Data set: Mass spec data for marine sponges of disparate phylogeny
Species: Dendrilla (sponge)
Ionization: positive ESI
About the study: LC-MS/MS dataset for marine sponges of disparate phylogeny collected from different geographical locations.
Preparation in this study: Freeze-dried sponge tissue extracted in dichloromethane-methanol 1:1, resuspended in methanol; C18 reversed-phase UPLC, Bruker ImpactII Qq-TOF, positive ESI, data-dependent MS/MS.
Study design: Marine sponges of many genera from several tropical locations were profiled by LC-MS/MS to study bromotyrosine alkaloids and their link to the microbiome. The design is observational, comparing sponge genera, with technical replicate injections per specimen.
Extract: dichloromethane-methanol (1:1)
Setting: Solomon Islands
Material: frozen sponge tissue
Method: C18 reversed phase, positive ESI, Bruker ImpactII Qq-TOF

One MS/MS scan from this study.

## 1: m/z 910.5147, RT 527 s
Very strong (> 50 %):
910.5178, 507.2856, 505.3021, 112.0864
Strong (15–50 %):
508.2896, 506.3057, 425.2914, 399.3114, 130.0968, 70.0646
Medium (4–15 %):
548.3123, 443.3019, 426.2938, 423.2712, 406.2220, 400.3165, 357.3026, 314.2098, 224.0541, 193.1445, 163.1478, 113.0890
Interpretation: Small ions: 163.1478 C12H19+, 130.0968 C5H12N3O+, 112.0864 C5H10N3+, 70.0646 C4H8N+.
